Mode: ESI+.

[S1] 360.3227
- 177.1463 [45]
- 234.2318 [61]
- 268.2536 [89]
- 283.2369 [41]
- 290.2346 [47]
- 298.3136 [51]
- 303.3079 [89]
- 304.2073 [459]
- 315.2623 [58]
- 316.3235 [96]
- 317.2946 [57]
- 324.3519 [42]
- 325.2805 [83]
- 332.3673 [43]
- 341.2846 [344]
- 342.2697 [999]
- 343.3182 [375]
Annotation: Ion formula C22H43NNaO+; adduct and structure open. This ion alone may not settle the call. Elutes at 1746 s.

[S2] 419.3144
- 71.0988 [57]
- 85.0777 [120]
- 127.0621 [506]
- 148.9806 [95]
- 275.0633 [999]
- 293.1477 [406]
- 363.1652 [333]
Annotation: Ion formula C26H43O4+; adduct and structure open. A better scan would help confirm this. Much of the strong signal is not assigned to this ion. Elutes at 1748 s.

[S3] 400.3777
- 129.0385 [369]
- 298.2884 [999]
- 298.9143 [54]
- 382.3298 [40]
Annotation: Best ion formula, uncertain: C24H50NO3+. A better scan would help confirm this. Elutes at 1748 s.

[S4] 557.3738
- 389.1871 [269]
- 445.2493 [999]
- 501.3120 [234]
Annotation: Losses from the precursor: C4H8 to 501.3120. Tentative formulas, best first: C34H54O4P+ 0.43. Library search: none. Elutes at 1749 s.

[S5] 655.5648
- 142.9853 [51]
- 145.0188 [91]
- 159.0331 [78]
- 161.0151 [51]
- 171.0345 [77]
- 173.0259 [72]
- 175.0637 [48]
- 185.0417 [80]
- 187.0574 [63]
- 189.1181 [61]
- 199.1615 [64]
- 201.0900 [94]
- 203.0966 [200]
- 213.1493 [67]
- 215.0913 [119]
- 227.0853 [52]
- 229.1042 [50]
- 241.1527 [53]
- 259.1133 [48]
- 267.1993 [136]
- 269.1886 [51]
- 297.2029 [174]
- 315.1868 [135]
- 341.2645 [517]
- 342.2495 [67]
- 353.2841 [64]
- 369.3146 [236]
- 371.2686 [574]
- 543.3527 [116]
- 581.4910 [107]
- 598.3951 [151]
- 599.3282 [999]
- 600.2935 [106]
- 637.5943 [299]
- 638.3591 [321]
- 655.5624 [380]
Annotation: Ion formula C43H75O4+; adduct and structure open. A better scan would help confirm this. Much of the strong signal is not assigned to this ion. Elutes at 1751 s.

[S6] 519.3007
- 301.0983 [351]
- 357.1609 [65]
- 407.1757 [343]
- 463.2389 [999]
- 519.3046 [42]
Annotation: Losses from the precursor: C4H8 to 463.2389. Tentative formulas, best first: C33H44O3P+ 0.32. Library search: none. Elutes at 1754 s.

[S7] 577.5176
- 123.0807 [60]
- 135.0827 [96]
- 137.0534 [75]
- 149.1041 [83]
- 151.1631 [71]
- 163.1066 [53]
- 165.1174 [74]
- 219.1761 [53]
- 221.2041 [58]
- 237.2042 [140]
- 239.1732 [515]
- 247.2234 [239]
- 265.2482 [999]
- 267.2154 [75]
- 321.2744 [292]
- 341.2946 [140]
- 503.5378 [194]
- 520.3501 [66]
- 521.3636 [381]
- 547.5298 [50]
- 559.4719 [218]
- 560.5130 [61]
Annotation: Ion formula C37H69O4+; adduct and structure open. A better scan would help confirm this. Much of the strong signal is not assigned to this ion. Elutes at 1755 s.

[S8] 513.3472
- 401.2235 [202] C24H34O3P+ (C8H16 lost)
- 457.2858 [999] C28H42O3P+ (C4H8 lost)
- 513.3483 [137] C32H50O3P+ precursor
Annotation: Best ion formula, uncertain: C32H50O3P+. Elutes at 1758 s.
Structure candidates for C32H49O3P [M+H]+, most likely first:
- CC(C)COp1oc2c(C(C)(C)C)cc(C(C)(C)C)cc2c2cc(C(C)(C)C)cc(C(C)(C)C)c2o1, p=0.12
- CCCCOp1oc2c(C(C)(C)C)cc(C(C)(C)C)cc2c2cc(C(C)(C)C)cc(C(C)(C)C)c2o1 (in silico), p=0.08
- CC(C)COp1oc2c(CC(C)C)cc(CC(C)C)cc2c2cc(CC(C)C)cc(CC(C)C)c2o1, p=0.04
- something else, p=0.76

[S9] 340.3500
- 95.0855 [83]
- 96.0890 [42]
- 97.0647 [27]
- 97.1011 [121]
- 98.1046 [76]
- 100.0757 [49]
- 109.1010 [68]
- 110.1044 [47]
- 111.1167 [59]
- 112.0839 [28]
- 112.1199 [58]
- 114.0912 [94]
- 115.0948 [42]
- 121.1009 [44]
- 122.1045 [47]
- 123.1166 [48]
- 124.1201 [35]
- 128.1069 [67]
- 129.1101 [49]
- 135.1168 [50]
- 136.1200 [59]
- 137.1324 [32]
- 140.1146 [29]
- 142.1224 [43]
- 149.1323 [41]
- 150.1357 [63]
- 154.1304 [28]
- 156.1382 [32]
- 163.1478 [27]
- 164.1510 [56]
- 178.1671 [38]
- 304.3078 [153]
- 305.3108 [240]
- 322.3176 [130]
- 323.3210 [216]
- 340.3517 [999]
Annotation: Low-mass fragments fit 137.1324 C10H17+, 135.1168 C10H15+, 128.1069 C7H14NO+, 123.1166 C9H15+, 121.1009 C9H13+, 114.0912 C6H12NO+, 111.1167 C8H15+, 109.1010 C8H13+, 100.0757 C5H10NO+, 97.1011 C7H13+, 97.0647 C6H9O+, 95.0855 C7H11+. Formula: undetermined. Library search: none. Elutes at 1759 s.

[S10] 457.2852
- 345.1613 [191] C20H26O3P+ (C8H16 lost)
- 401.2238 [753] C24H34O3P+ (C4H8 lost)
- 457.2861 [999] C28H42O3P+ precursor
Annotation: C28H42O3P+; most likely C28H41O3P as [M+H]+. No structure assigned. Elutes at 1764 s.
Structure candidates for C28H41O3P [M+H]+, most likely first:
- CC(C)(C)c1cc(C(C)(C)C)c2op(O)oc3c(C(C)(C)C)cc(C(C)(C)C)cc3c2c1, p=0.27
- something else, p=0.73

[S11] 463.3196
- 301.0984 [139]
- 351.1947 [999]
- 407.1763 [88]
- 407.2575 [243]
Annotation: Losses from the precursor: C4H8 to 407.2575. Tentative formulas, best first: C31H43O3+ 0.55. Under C31H43O3+: fragments: 407.2575 C27H35O3+, 351.1947 C23H27O3+. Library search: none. Elutes at 1768 s.

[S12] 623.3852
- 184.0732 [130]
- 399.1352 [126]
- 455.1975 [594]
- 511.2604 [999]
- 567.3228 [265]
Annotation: Losses from the precursor: C4H8 to 567.3228. Tentative formulas, best first: C38H56O5P+ 0.28. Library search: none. Elutes at 1779 s.

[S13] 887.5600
- 282.9734 [786]
- 341.2664 [46]
- 605.5663 [390] C43H73O+
- 627.5602 [999]
- 645.6018 [64]
- 869.7411 [64]
Annotation: C47H84O13P+; most likely C47H83O13P as [M+H]+. No structure assigned. A better scan would help confirm this. Elutes at 1783 s.

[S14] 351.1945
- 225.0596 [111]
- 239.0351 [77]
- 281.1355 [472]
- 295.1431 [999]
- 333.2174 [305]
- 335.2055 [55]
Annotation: Ion formula C23H27O3+; adduct and structure open. A better scan would help confirm this. Much of the strong signal is not assigned to this ion. Elutes at 1784 s.

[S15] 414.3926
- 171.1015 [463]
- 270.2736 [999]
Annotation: Best ion formula, uncertain: C25H52NO3+. A better scan would help confirm this. Much of the strong signal is not assigned to this ion. Elutes at 1788 s.

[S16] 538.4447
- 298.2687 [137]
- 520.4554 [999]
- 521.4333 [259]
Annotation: Best ion formula, uncertain: C32H60NO5+. A better scan would help confirm this. Much of the strong signal is not assigned to this ion. Elutes at 1789 s.

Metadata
Organism: Homo sapiens
Mass spectrometer: LTQ Orbitrap Velos
Preparation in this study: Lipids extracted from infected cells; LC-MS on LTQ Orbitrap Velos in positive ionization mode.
Sample: treatment: mock infection; method: lipidomics, positive ionization, LTQ Orbitrap Velos; material: cells; strain: 2B4; dose: MOI 5; time: 48 h post-infection
Title: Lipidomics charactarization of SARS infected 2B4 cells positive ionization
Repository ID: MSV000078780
